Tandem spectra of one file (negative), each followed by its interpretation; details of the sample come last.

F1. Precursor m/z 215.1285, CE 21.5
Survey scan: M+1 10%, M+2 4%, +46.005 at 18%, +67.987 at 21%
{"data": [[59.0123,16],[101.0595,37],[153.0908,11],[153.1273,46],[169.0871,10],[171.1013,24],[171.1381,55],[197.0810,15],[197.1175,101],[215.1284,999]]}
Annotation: Ion C11H19O4-, likely [M-H]- of C11H20O4; structure open. Eluted at 1.1 min.
Peak assignments: 169.0871 C9H13O3- (loss of C2H6O); 171.1381 C10H19O2- (loss of CO2); 197.1175 C11H17O3- (loss of H2O); 215.1284 C11H19O4- precursor

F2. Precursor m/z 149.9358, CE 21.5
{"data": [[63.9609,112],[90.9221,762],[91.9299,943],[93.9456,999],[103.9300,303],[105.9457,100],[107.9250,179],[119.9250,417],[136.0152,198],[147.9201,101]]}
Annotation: Likely inorganic or metal-containing ion. Eluted at 1.1 min.

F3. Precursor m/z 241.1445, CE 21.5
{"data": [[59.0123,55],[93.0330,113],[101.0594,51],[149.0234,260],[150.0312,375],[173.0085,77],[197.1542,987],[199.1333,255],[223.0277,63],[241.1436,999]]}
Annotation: Tentative composition C13H21O4-. The spectrum may be mixed. Eluted at 1.1 min.
Peak assignments: 197.1542 C12H21O2- (loss of CO2); 199.1333 C11H19O3- (loss of C2H2O); 241.1436 C13H21O4- precursor

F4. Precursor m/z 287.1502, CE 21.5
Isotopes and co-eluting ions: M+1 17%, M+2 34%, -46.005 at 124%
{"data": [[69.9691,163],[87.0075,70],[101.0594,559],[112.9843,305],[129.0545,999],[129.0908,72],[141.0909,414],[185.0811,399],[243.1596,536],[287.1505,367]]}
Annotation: The ion is C14H23O6-. This ion alone may not settle the call. Eluted at 1.1 min.

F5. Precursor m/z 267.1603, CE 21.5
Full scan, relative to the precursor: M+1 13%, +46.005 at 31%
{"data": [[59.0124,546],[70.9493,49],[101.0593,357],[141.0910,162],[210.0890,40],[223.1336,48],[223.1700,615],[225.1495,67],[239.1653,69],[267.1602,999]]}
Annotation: The ion is C15H23O4-. Eluted at 1.1 min.

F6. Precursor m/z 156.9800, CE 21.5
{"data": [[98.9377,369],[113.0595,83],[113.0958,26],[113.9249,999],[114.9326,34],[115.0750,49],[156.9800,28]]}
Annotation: Likely inorganic or metal-containing ion. Eluted at 1.1 min.

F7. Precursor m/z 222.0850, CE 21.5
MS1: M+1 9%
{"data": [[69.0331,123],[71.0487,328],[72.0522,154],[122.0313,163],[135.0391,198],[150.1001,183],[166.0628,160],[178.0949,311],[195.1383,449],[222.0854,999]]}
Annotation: Tentative composition C12H13O4-. The selected precursor is its M+1 isotope peak. Eluted at 1.1 min.

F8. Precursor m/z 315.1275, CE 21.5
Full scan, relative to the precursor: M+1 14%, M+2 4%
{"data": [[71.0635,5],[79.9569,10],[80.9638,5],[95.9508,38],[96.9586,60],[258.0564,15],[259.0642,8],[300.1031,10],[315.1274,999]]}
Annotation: Tentative composition C15H23O5S-. A better scan would help confirm this. Eluted at 1.1 min.

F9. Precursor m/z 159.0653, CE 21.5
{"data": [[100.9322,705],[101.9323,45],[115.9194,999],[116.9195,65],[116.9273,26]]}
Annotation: Likely inorganic or metal-containing ion. The spectrum may be mixed. Eluted at 1.1 min.

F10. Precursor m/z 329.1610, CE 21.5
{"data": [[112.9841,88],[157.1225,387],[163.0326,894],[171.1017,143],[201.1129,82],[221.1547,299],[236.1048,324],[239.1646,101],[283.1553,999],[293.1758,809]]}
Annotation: Tentative composition C16H25O7-. The spectrum may be mixed. Eluted at 1.1 min.
Peak assignments: 157.1225 C9H17O2-; 171.1017 C9H15O3-; 201.1129 C10H17O4-; 221.1547 C14H21O2-; 236.1048 C13H16O4-•; 239.1646 C14H23O3- (loss of C2H2O4); 283.1553 C15H23O5- (loss of CH2O2)

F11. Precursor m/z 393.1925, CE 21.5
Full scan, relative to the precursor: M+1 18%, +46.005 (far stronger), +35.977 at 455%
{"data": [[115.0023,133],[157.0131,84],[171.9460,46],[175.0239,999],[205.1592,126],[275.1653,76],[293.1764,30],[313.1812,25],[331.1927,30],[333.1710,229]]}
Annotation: Tentative composition C21H29O7-. Eluted at 1.1 min.
Peak assignments: 175.0239 C6H7O6-; 205.1592 C14H21O-; 275.1653 C17H23O3-; 333.1710 C19H25O5- (loss of C2H4O2)

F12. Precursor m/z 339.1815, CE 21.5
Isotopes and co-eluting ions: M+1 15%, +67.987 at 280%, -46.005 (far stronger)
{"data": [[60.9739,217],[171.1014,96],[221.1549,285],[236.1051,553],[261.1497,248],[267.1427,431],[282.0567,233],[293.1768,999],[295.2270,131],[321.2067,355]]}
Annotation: The ion is C18H27O6-. Eluted at 1.1 min.

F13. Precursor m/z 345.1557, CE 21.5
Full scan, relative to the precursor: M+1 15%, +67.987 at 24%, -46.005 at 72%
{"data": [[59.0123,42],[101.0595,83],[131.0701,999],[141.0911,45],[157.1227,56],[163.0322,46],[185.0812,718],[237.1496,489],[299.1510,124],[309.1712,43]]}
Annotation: Tentative composition C16H25O8-. Eluted at 1.1 min.
Peak assignments: 157.1227 C9H17O2-; 185.0812 C9H13O4-; 237.1496 C14H21O3-

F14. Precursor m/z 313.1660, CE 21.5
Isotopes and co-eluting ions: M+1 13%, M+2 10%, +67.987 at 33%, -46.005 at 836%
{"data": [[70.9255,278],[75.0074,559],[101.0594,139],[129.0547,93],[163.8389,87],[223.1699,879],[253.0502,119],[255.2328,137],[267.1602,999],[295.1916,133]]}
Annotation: Tentative composition C16H25O6-. Eluted at 1.2 min.
Peak assignments: 223.1699 C14H23O2- (loss of C2H2O4); 267.1602 C15H23O4- (loss of CH2O2)

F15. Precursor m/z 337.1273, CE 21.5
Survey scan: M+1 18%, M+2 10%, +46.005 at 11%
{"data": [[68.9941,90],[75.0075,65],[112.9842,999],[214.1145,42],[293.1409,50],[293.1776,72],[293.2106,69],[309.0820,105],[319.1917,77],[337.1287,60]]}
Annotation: The ion is C15H22NaO7-. This ion alone may not settle the call. Eluted at 1.2 min.

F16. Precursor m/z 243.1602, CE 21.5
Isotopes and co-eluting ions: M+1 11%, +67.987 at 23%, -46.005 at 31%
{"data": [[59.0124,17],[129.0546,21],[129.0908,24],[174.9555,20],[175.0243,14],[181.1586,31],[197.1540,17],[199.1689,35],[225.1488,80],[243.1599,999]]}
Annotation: Tentative composition C13H23O4-. A better scan would help confirm this. Eluted at 1.2 min.

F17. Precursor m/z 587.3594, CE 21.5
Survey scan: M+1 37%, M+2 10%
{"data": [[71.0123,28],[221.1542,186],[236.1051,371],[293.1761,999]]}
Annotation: Tentative composition C34H51O8-. Eluted at 1.2 min.
Peak assignments: 221.1542 C14H21O2-; 236.1051 C13H16O4-•; 293.1761 C17H25O4-

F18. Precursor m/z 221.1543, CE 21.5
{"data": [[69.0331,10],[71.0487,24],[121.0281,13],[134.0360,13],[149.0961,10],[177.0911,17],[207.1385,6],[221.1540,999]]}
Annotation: Tentative composition C14H21O2-. A better scan would help confirm this. The spectrum may be mixed. Eluted at 1.2 min.

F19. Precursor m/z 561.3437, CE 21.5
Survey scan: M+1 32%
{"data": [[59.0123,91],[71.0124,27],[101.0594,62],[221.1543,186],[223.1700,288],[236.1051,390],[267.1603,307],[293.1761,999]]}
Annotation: Tentative composition C32H49O8-. Eluted at 1.2 min.
Peak assignments: 221.1543 C14H21O2-; 223.1700 C14H23O2-; 236.1051 C13H16O4-•; 267.1603 C15H23O4-; 293.1761 C17H25O4-

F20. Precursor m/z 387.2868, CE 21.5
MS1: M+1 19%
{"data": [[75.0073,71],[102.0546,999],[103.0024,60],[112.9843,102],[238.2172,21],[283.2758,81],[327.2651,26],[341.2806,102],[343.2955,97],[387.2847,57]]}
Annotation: Tentative composition C20H39N2O5-. Eluted at 1.2 min.

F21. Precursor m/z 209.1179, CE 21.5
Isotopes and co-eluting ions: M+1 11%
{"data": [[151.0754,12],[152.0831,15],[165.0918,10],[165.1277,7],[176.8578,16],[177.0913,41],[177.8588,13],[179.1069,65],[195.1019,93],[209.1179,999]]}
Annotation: Losses from the precursor: CH2O to 179.1069, CH4O to 177.0913. No formula scored well. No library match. Eluted at 1.2 min.

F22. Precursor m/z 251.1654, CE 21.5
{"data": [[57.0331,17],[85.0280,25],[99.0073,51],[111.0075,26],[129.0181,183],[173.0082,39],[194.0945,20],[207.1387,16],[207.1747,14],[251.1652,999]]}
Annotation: Tentative composition C15H23O3-. The spectrum may be mixed. Eluted at 1.2 min.

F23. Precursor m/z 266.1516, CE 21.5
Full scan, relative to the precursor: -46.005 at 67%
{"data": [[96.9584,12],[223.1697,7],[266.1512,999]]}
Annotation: The ion is C12H25O4S-. The selected precursor is its M+1 isotope peak. Eluted at 1.2 min.

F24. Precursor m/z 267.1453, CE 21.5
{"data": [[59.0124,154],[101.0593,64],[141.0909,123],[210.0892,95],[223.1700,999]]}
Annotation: The ion is C12H25O4S-. The selected precursor is its M+2 isotope peak. The spectrum may be mixed. Eluted at 1.2 min.

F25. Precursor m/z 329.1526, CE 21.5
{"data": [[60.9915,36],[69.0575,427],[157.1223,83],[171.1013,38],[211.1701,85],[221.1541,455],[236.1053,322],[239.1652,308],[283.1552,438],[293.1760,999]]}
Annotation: Ion C17H26ClO4-, likely [M+Cl]- of C17H26O4; structure open. The spectrum may be mixed. Eluted at 1.2 min.
Peak assignments: 211.1701 C13H23O2-; 221.1541 C14H21O2-; 239.1652 C14H23O3- (loss of C3H3ClO); 293.1760 C17H25O4- (loss of HCl)

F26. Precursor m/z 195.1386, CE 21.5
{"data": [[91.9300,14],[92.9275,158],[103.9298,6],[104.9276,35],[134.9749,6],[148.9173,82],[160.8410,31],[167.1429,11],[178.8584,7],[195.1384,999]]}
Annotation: Likely inorganic or metal-containing ion. The spectrum may be mixed. Eluted at 1.2 min.

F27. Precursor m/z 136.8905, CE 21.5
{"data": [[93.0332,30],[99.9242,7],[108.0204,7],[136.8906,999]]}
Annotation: Likely inorganic or metal-containing ion. A better scan would help confirm this. Eluted at 1.2 min.

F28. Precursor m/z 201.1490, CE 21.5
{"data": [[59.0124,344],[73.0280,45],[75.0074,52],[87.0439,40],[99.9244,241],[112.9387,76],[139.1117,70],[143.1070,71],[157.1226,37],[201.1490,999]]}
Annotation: Tentative composition C11H21O3-. Eluted at 1.2 min.

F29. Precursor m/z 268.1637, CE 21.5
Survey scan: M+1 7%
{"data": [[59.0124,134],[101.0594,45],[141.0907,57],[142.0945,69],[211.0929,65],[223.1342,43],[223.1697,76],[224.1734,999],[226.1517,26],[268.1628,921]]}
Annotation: The ion is C15H23O4-. The selected precursor is its M+1 isotope peak. Eluted at 1.2 min.

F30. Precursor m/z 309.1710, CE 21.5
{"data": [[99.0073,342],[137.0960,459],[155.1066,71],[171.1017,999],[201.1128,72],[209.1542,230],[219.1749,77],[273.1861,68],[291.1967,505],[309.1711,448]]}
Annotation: The ion is C17H25O5-. A better scan would help confirm this. The spectrum may be mixed. Eluted at 1.2 min.

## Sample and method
Sample origin: Solanum lycopersicum
MS platform: Thermo Q Exactive Plus Orbitrap
Preparation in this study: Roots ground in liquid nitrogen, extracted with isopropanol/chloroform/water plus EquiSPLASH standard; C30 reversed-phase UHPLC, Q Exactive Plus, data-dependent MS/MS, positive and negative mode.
Method: C30 reversed phase, negative mode
Treatment: hypoxia (48 h waterlogging)
Material: roots
Strain: Moneymaker
Extract: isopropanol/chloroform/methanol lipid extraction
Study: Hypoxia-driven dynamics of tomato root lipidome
